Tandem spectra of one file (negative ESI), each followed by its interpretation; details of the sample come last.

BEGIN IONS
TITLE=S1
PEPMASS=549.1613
549.161 25 C26H29O13- precursor
429.139 17
243.123 100
201.113 16 C10H17O4-
183.102 26 C10H15O3-
139.113 19 C9H15O-
137.024 32 C7H5O3-
97.029 52 C5H5O2-
69.035 16 C4H5O-
59.014 38 C2H3O2-
END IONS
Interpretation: Tentative composition C26H29O13-. CE 27.5.

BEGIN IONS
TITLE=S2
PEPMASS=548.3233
61.988 100
59.014 6 C2H3O2-
END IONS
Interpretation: Tentative composition C30H46NO8-. CE 27.5.

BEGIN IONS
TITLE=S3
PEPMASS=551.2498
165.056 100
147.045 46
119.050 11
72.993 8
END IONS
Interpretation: Small ions: 119.050 C8H7O-, 72.993 C2HO3-. CE 27.5.

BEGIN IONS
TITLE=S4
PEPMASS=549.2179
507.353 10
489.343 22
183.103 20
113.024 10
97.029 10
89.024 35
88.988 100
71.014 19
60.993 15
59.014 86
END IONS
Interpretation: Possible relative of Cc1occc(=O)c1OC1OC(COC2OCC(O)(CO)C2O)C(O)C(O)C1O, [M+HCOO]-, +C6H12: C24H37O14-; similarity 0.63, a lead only. Candidate ion formulas, none certain: C24H37O14- (score 0.76, explains 78%). Under C24H37O14-: fragment formulas: 183.103 C10H15O3-, 113.024 C5H5O3-, 97.029 C5H5O2-, 89.024 C3H5O3-, 88.988 C2HO4-, 71.014 C3H3O2-, 60.993 CHO3-, 59.014 C2H3O2-. CE 27.5.

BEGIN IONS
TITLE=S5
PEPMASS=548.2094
548.209 100 C22H34N3O13- precursor
345.130 7
160.061 20 C6H10NO4-
142.051 3 C6H8NO3-
124.040 3 C6H6NO2-
116.072 9 C5H10NO2-
100.040 16 C4H6NO2-
88.040 23 C3H6NO2-
59.014 4 C2H3O2-
58.030 3 C2H4NO-
END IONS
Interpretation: Tentative composition C22H34N3O13-. Class: Carboxylic acids and derivatives. CE 27.5.

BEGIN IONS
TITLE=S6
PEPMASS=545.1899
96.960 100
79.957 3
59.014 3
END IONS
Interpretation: Candidate ion formulas, none certain: C21H37O14S- (score 0.13, explains 93%). CE 27.5.

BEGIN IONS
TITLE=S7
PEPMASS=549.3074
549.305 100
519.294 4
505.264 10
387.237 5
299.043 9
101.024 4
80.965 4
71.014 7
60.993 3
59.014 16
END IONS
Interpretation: Small ions: 71.014 C3H3O2-, 59.014 C2H3O2-. CE 27.5.

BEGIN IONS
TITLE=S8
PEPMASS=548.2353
506.342 14
488.331 25
487.328 7
113.025 6 C5H5O3-
101.025 9 C4H5O3-
85.030 7 C4H5O2-
71.014 11 C3H3O2-
61.988 52
60.017 5
59.014 100 C2H3O2-
END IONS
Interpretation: Tentative composition C24H38NO13-. CE 27.5.

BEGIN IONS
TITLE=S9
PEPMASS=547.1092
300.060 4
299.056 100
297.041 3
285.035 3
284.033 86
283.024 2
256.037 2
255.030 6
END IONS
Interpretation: Composition C25H23O14-; not identified further. CE 27.5.

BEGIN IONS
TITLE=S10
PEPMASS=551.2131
551.214 20 C27H35O12- precursor
199.097 98 C10H15O4-
183.103 16 C10H15O3-
155.108 100 C9H15O2-
137.097 7 C9H13O-
97.029 47 C5H5O2-
87.009 5 C3H3O3-
71.014 5 C3H3O2-
69.034 5 C4H5O-
59.014 11 C2H3O2-
END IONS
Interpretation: Tentative composition C27H35O12-. CE 27.5.

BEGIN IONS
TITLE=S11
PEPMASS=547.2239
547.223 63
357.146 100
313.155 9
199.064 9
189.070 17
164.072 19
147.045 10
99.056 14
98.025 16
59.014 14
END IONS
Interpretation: Small ions: 99.056 C4H7N2O-, 98.025 C4H4NO2-, 59.014 C2H3O2-. CE 27.5.

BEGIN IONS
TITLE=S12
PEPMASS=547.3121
311.223 100 C18H31O4-
293.212 17 C18H29O3-
253.093 25 C9H17O8-
211.134 7 C12H19O3-
171.103 12 C9H15O3-
139.113 5 C9H15O-
101.024 6 C4H5O3-
89.024 5 C3H5O3-
71.014 5 C3H3O2-
59.014 9 C2H3O2-
END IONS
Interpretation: Ion C27H47O11-, likely [M-H]- of C27H48O11; structure open. CE 27.5.

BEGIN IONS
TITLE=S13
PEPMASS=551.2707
508.283 8
507.281 100
465.269 6
389.255 8 C20H37O7-
329.234 6 C18H33O5-
101.024 12 C4H5O3-
85.029 6 C4H5O2-
73.029 5 C3H5O2-
71.014 13 C3H3O2-
59.014 83 C2H3O2-
END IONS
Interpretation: Ion C25H43O13-, likely [M-H]- of C25H44O13; structure open. CE 27.5.

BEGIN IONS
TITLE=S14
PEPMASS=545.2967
309.207 100
291.196 60
253.093 53 C9H17O8-
211.134 44 C12H19O3-
197.118 41 C11H17O3-
171.103 9 C9H15O3-
101.024 11 C4H5O3-
89.024 10 C3H5O3-
71.014 10 C3H3O2-
59.014 15 C2H3O2-
END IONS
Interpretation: Composition C27H45O11-; not identified further. CE 27.5.

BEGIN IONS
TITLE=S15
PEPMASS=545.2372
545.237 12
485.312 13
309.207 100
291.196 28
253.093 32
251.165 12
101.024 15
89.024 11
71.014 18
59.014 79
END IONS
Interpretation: Small ions: 101.024 C4H5O3-, 89.024 C3H5O3-, 71.014 C3H3O2-, 59.014 C2H3O2-. CE 27.5.

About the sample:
Source given for the study: Boehmeria nivea
Acquired on: Q Exactive
Dataset: Reference metabolome of Boehmeria nivea, several tissues, redundant spectra removed
